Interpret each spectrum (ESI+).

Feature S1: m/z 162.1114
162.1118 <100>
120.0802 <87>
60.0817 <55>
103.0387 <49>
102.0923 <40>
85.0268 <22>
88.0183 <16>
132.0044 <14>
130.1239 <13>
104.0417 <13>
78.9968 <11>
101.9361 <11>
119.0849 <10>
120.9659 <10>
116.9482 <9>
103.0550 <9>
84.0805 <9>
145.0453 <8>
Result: Neutral losses: C3H9N to 103.0387. Composition C7H16NO3+; not identified further. Elutes at 256 s.

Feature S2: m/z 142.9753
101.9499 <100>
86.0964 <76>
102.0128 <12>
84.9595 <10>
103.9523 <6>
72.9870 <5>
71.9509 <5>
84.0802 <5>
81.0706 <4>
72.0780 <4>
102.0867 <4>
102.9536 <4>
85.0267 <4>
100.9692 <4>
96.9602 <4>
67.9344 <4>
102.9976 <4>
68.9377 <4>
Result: Likely inorganic or metal-containing ion. This scan alone may not settle the call. Confidence 0.57. Elutes at 287 s.

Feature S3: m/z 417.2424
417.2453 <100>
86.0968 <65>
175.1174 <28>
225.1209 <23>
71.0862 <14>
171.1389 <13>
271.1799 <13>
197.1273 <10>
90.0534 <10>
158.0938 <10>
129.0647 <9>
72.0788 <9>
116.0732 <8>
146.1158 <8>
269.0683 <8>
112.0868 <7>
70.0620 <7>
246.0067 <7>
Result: Small ions: 86.0968 C5H12N+, 71.0862 C5H11+. Elutes at 287 s.

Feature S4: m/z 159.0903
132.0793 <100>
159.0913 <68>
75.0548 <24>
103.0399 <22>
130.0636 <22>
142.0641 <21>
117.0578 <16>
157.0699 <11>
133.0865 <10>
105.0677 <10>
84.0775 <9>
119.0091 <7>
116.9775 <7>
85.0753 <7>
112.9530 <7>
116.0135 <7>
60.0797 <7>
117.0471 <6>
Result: Neutral losses: NH3 to 142.0641, HCN to 132.0793. C10H11N2+; most likely C10H10N2 as [M+H]+. No structure assigned. Confidence 0.82. Elutes at 310 s.

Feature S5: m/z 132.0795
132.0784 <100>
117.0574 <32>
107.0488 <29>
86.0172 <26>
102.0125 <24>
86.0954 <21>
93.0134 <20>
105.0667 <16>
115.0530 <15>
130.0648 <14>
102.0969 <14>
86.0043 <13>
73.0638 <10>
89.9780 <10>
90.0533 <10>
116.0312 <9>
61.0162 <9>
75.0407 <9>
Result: Neutral losses: NH3 to 115.0530. Small ions: 130.0648 C9H8N+. Elutes at 311 s.

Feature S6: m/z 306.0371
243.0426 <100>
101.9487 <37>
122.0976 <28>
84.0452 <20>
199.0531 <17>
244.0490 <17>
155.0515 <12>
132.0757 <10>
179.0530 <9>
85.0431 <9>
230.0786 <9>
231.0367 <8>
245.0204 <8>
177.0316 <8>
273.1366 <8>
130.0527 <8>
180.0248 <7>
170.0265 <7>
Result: Small ions: 84.0452 C4H6NO+. Elutes at 311 s.

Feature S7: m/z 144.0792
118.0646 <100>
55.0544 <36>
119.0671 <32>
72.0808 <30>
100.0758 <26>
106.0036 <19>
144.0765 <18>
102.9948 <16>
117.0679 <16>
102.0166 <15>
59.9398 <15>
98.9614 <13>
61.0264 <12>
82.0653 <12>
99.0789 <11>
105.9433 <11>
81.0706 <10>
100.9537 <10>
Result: Neutral losses: HCN to 117.0679. Small ions: 118.0646 C8H8N+, 82.0653 C5H8N+, 81.0706 C6H9+, 55.0544 C4H7+. Elutes at 313 s.

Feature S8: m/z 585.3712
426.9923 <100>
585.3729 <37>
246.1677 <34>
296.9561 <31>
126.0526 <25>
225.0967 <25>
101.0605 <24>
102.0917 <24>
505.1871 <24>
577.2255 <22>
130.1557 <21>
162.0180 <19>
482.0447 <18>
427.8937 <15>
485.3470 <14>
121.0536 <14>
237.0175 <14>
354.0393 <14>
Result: Small ions: 102.0917 C5H12NO+, 101.0605 C5H9O2+. Elutes at 324 s.

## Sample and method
Study organism: Homo sapiens
Acquired on: 6545 Q-TOF LC/MS
Study: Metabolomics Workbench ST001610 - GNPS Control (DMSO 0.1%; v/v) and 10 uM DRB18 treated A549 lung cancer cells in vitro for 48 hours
